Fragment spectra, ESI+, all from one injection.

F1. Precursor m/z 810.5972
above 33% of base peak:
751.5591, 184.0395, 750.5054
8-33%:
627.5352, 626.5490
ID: Best ion formula, uncertain: C46H85NO8P+. tR 20.7 min.

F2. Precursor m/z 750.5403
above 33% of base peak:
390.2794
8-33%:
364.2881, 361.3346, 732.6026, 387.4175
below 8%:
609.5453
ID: Best ion formula, uncertain: C43H77NO7P+. Confidence 0.81. tR 20.1 min.
Assigned peaks: 390.2794 = C27H36NO+; 361.3346 = C24H43NO+•

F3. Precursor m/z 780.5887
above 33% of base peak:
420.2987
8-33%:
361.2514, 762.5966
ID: Best ion formula, uncertain: C45H83NO7P+. A better scan would help confirm this. Confidence 0.72. tR 22.9 min.

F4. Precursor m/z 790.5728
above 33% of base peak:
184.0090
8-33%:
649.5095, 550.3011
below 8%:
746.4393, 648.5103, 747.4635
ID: Best ion formula, uncertain: C46H81NO7P+. A better scan would help confirm this. tR 19.1 min.

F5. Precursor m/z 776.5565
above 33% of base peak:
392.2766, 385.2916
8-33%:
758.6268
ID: Best ion formula, uncertain: C45H79NO7P+. tR 21.4 min.

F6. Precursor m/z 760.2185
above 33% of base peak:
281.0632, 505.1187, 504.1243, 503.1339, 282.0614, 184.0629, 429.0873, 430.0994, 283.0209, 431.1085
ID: Likely siloxane background ion. A better scan would help confirm this. Confidence 0.93. tR 22.8 min.

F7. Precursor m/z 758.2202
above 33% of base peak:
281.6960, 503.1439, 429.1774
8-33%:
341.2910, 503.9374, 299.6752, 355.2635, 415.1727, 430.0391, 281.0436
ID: Likely siloxane background ion. A better scan would help confirm this. Confidence 0.93. tR 22.5 min.

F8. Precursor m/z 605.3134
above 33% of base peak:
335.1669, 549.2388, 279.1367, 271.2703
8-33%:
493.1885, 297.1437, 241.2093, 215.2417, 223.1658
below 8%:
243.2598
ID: [M+H]+ of C33H50O6P2, probably Bis (2,4-di-tert-butylphenyl) pentaerythritol diphosphite, CC(C)(C)c1ccc(OP2OCC3(CO2)COP(Oc2ccc(C(C)(C)C)cc2C(C)(C)C)OC3)c(C(C)(C)C)c1. A better scan would help confirm this. Confidence 0.73. tR 20.1 min.
Assigned peaks: 493.1885 = C25H35O6P2+ (C8H16 lost)
Ranked candidates for C33H50O6P2 [M+H]+: Bis (2,4-di-tert-butylphenyl) pentaerythritol diphosphite, CC(C)(C)c1ccc(OP2OCC3(CO2)COP(Oc2ccc(C(C)(C)C)cc2C(C)(C)C)OC3)c(C(C)(C)C)c1: 73%; not listed: 27%

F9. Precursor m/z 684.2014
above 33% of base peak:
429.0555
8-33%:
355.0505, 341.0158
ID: Likely siloxane background ion. A better scan would help confirm this. Confidence 0.93. tR 21.6 min.

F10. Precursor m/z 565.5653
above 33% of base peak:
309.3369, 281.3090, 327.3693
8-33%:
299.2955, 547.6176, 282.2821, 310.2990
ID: Composition C36H73N2O2+; not identified further. A better scan would help confirm this. tR 22.8 min.

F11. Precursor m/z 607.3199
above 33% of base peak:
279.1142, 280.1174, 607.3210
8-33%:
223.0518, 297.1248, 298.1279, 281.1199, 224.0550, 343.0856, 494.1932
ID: Best ion formula, uncertain: C33H51O6P2+. What was isolated is the M+2 isotope of that ion. tR 20.1 min.

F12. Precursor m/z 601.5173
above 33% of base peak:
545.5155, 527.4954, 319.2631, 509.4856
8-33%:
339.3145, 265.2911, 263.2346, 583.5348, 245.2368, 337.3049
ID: Best ion formula, uncertain: C39H69O4+. Much of the strong signal is not assigned to this ion. tR 22.3 min.

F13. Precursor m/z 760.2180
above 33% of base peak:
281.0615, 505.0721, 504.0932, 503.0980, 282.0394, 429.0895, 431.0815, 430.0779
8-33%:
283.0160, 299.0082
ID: Likely siloxane background ion. A better scan would help confirm this. Confidence 0.93. tR 22.6 min.

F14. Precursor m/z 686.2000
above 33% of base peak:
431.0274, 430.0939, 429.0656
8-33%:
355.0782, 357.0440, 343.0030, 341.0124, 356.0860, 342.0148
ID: Likely siloxane background ion. A better scan would help confirm this. Confidence 0.93. tR 21.5 min.

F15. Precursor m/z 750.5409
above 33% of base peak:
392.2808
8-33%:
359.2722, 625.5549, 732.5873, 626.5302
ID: Best ion formula, uncertain: C43H77NO7P+. A better scan would help confirm this. Confidence 0.72. tR 20.7 min.
Assigned peaks: 625.5549 = C42H73O3+ (CH4NO4P lost); 392.2808 = C23H38NO4+

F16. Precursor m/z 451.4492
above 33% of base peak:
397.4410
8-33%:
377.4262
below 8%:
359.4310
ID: Best ion formula, uncertain: C30H59O2+. This ion alone may not settle the call. Confidence 0.57. tR 23.0 min.
Assigned peaks: 397.4410 = C27H57O+ (C3H2O lost)

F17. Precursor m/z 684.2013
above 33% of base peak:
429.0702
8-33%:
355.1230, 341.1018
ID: Likely siloxane background ion. A better scan would help confirm this. Confidence 0.93. tR 21.5 min.

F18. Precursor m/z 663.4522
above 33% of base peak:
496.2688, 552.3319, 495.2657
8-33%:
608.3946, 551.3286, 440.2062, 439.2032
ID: [M+H]+ of C42H63O4P, probably Tris(2,4-di-tert-butylphenyl)phosphate, CC(C)(C)c1ccc(OP(=O)(Oc2ccc(C(C)(C)C)cc2C(C)(C)C)Oc2ccc(C(C)(C)C)cc2C(C)(C)C)c(C(C)(C)C)c1. tR 21.0 min.

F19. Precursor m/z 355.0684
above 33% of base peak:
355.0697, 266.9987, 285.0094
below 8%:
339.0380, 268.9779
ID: Likely siloxane background ion. Confidence 0.95. tR 20.3 min.

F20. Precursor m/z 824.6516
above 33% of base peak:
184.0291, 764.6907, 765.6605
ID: Best ion formula, uncertain: C48H91NO7P+. A better scan would help confirm this. Confidence 0.79. tR 22.9 min.
Assigned peaks: 184.0291 = C8H9O3P+•

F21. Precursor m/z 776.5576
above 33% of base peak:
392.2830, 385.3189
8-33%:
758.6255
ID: Best ion formula, uncertain: C45H79NO7P+. Confidence 0.75. tR 21.3 min.

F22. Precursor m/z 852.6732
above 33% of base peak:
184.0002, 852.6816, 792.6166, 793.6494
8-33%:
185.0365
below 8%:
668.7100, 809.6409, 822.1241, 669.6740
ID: Best ion formula, uncertain: C50H93NO7P+. What was isolated is the M+2 isotope of that ion. Confidence 0.64. tR 22.8 min.

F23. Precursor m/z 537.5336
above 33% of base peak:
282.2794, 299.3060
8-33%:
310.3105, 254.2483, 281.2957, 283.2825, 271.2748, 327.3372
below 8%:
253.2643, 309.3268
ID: Tentatively N-[2-(hexadecanoylamino)ethyl]hexadecanamide, CCCCCCCCCCCCCCCC(=O)NCCNC(=O)CCCCCCCCCCCCCCC or a related isomer (C34H68N2O2, [M+H]+). Confidence 0.57. tR 21.2 min.
Assigned peaks: 327.3372 = C20H43N2O+; 310.3105 = C20H40NO+; 309.3268 = C20H41N2+; 299.3060 = C18H39N2O+; 282.2794 = C18H36NO+; 281.2957 = C18H37N2+; 271.2748 = C16H35N2O+; 254.2483 = C16H32NO+; 253.2643 = C16H33N2+
Ranked candidates for C34H68N2O2 [M+H]+: N-[2-(hexadecanoylamino)ethyl]hexadecanamide, CCCCCCCCCCCCCCCC(=O)NCCNC(=O)CCCCCCCCCCCCCCC: 57%; CCCCCCCCCCCCCCCCCC(=O)NCCNC(=O)CCCCCCCCCCCCC (in silico): 4%; not listed: 39%

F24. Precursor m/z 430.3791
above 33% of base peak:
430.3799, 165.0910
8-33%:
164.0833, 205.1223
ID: Ranked ion formulas (unconfirmed): C25H53NO2P+, score 0.11. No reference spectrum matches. tR 19.6 min.

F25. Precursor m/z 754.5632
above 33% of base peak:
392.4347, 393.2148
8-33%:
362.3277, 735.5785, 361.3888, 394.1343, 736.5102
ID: Best ion formula, uncertain: C43H79NO7P+. What was isolated is the M+2 isotope of that ion. tR 21.7 min.

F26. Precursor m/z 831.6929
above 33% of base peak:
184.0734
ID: C47H96N2O7P+; most likely C47H95N2O7P as [M+H]+. No structure assigned. Confidence 0.84. tR 22.4 min.
Assigned peaks: 184.0734 = C5H15NO4P+

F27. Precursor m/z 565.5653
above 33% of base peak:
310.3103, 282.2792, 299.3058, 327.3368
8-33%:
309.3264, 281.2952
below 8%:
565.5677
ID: [M+H]+ of C36H72N2O2; probably N-[2-(hexadecanoylamino)ethyl]octadecanamide, CCCCCCCCCCCCCCCCCC(=O)NCCNC(=O)CCCCCCCCCCCCCCC or a near isomer. Confidence 0.73. tR 22.8 min.
Assigned peaks: 565.5677 = C36H73N2O2+ precursor; 327.3368 = C20H43N2O+; 310.3103 = C20H40NO+; 309.3264 = C20H41N2+; 299.3058 = C18H39N2O+; 282.2792 = C18H36NO+; 281.2952 = C18H37N2+
Ranked candidates for C36H72N2O2 [M+H]+: N-[2-(hexadecanoylamino)ethyl]octadecanamide, CCCCCCCCCCCCCCCCCC(=O)NCCNC(=O)CCCCCCCCCCCCCCC: 73%; not listed: 27%

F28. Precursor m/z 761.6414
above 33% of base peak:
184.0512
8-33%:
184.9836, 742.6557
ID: Best ion formula, uncertain: C43H88N2O6P+. What was isolated is the M+2 isotope of that ion. Confidence 0.50. tR 21.8 min.

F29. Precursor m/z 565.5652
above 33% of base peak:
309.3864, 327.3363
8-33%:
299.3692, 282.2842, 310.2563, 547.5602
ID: Best ion formula, uncertain: C36H73N2O2+. Much of the strong signal is not assigned to this ion. tR 22.6 min.

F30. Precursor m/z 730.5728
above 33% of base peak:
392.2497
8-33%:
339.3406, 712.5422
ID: A weak lead: PE 36:0, C41H82NO8P, [M+H-H2O]+. Confidence 0.53. tR 22.8 min.
Assigned peaks: 712.5422 = C41H77O7P+•

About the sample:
Species: Homo sapiens
Sample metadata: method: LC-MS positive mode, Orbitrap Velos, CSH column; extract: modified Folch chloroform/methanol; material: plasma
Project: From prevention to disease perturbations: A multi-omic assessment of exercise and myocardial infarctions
